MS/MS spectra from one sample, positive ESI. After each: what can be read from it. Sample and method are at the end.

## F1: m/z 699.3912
{162.134=6 179.143=6[C12H19O+] 315.105=12[C12H20NaO8+] 333.128=11 340.291=6 407.276=52 408.283=9 503.249=16 553.332=21[C28H50NaO9+ (C6H10O4 lost)] 699.391=100[precursor]}
Interpretation: C34H60NaO13+; most likely C34H60O13 as [M+Na]+. No structure assigned. A better scan would help confirm this. Confidence 0.92. Eluted at 7.2 min.
Possible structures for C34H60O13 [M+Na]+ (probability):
  0.11 CCCCCCCC=CC(CC(=O)O)OC(=O)CC(CCCCCCC)OC1OC(C)C(O)C(O)C1OC1OC(C)C(O)C(O)C1O (in silico)
  0.89 other

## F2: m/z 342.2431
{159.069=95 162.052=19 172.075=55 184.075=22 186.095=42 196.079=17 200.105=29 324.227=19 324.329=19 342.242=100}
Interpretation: Composition C22H32NO2+; not identified further. Eluted at 7.3 min.

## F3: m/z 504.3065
{120.966=18 135.118=24[C10H15+] 153.128=72[C10H17O+] 164.016=15 171.139=21[C10H19O2+] 341.303=94[C21H41O3+ (C2H7NNaO4P lost)] 342.318=17 443.259=25 461.266=100[C21H43NaO7P+ (C2H5N lost)] 462.272=20}
Interpretation: Probably LPE 18:0, C23H48NO7P, as [M+Na]+. Confidence 0.82. Eluted at 7.3 min.

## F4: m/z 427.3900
{97.067=14 131.057=10 174.139=10 256.872=9 314.247=10 324.326=100[C21H42NO+ (C4H9NO2 lost)] 325.328=15 326.335=11 354.317=9 364.310=9}
Interpretation: Best ion formula, uncertain: C25H51N2O3+. Confidence 0.60. Eluted at 7.5 min.
Possible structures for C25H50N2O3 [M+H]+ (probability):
  0.29 carboxymethyl-dimethyl-[3-(octadecanoylamino)propyl]azanium, CCCCCCCCCCCCCCCCCC(=O)NCCC[N+](C)(C)CC(=O)[O-]
  0.04 CC(C)CCCCCCCCCCCCCCC(=O)NCCC[N+](C)(C)CC(=O)[O-]
  0.67 other

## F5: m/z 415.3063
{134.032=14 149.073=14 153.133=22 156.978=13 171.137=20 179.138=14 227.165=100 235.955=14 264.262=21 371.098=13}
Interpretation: Best ion formula, uncertain: C23H43O6+. Some main peaks are unassigned, so the spectrum may be mixed. Eluted at 7.5 min.

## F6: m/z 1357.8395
{171.138=10[C10H19O2+] 189.147=12[C10H21O3+] 199.170=22[C12H23O2+] 293.123=56[C12H21O8+] 369.300=13[C22H41O4+] 387.310=100[C22H43O5+] 388.313=20 439.178=11 497.336=8[C24H49O10+] 533.364=10}
Interpretation: Best ion formula, uncertain: C68H125O26+. Confidence 0.75. Eluted at 7.6 min.
Possible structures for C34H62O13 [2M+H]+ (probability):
  0.10 CCCCCCCCCC(CC(=O)OC(CCCCCCC)CC(=O)O)OC1OC(C)C(O)C(O)C1OC1OC(C)C(O)C(O)C1O
  0.07 CCCCCCCCCC(CC(=O)O)OC(=O)CC(CCCCCCC)OC1OC(C)C(O)C(O)C1OC1OC(C)C(O)C(O)C1O
  0.83 other

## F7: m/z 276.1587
{104.051=11[C7H6N+ (C9H16O3 lost)] 133.053=9 146.060=19[C9H8NO+ (C7H14O2 lost)] 147.068=32 174.055=14[C10H8NO2+ (C6H14O lost)] 175.063=100 176.065=23 202.086=27[C12H12NO2+ (C4H10O lost)] 274.179=9 276.158=10[precursor]}
Interpretation: C16H22NO3+; most likely C16H21NO3 as [M+H]+. No structure assigned. Confidence 0.85. Eluted at 7.6 min.
Possible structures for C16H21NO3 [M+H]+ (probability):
  0.11 3-hydroxy-2-(7-hydroxyheptyl)-1H-quinolin-4-one, OCCCCCCCc1nc2ccccc2c(O)c1O (in silico)
  0.89 other

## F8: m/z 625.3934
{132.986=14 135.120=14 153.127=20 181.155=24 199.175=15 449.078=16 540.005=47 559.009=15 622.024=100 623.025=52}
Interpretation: Best ion formula, uncertain: C34H57O10+. The call may need more than this one scan. Some main peaks are unassigned, so the spectrum may be mixed. Eluted at 7.6 min.

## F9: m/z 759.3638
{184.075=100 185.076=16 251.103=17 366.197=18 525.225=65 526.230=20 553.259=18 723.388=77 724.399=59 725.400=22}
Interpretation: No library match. Formula: undetermined. Precursor loses HCl to 723.388. Eluted at 7.6 min.

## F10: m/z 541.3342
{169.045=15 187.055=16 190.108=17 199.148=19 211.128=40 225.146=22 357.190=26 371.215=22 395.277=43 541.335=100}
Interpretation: Best ion formula, uncertain: C27H50NaO9+. A better scan would help confirm this. Eluted at 7.8 min.

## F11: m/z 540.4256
{81.073=9 84.082=9 102.093=15 123.118=11[C9H15+] 283.267=27 340.321=100[C21H42NO2+] 341.322=23 366.336=11[C23H44NO2+ (C8H14O4 lost)] 395.275=12 540.426=23[precursor]}
Interpretation: Best ion formula, uncertain: C31H58NO6+. Confidence 0.86. Eluted at 7.8 min.

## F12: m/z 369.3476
{95.086=14[C7H11+] 114.092=100[C6H12NO+] 115.095=13 131.121=16 136.120=9 182.121=8 268.265=9[C17H34NO+ (C5H11NO lost)] 310.310=19[C20H40NO+ (C2H5NO lost)] 324.326=9[C21H42NO+ (CH3NO lost)] 329.351=9}
Interpretation: C22H45N2O2+; most likely C22H44N2O2 as [M+H]+. No structure assigned. Confidence 0.82. Eluted at 7.9 min.

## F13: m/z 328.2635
{95.086=8[C7H11+] 159.069=59 160.074=8 172.077=42[C11H10NO+ (C11H24 lost)] 173.081=8 184.075=11 186.090=7[C12H12NO+ (C10H22 lost)] 214.127=8 326.245=9 328.263=100[precursor]}
Interpretation: Best ion formula, uncertain: C22H34NO+. Confidence 0.63. Eluted at 7.9 min.
Possible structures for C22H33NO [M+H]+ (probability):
  0.09 2-Tridecyl-1H-quinolin-4-one, CCCCCCCCCCCCCc1cc(=O)c2ccccc2[nH]1
  0.03 2-dodecyl-1-methylquinolin-4-one, CCCCCCCCCCCCc1cc(=O)c2ccccc2n1C
  0.88 other

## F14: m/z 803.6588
{125.002=8 184.073=100[C5H15NO4P+] 186.087=8 233.114=9 297.012=9 300.100=11 311.673=11 401.273=8 661.598=9 767.336=9}
Interpretation: Best ion formula, uncertain: C45H92N2O7P+. A better scan would help confirm this. Confidence 0.85. Eluted at 7.9 min.

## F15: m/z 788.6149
{184.074=100[C5H15NO4P+] 185.074=14 233.087=16 316.075=13 319.285=13[C18H39O4+] 333.059=14 399.320=15 437.204=22 750.403=15 788.622=17[precursor]}
Interpretation: C44H87NO8P+; most likely C44H86NO8P as [M+H]+. No structure assigned. Confidence 0.75. Eluted at 8.0 min.

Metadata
Species named by the depositors: Homo sapiens
Instrument: maXis
Preparation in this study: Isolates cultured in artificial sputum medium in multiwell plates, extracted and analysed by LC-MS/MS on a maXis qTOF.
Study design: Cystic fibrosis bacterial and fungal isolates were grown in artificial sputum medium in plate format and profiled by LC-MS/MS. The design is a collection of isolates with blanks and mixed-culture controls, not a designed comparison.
Material: culture
Medium: artificial sputum medium
Study: CF Strains ASM Media
Repository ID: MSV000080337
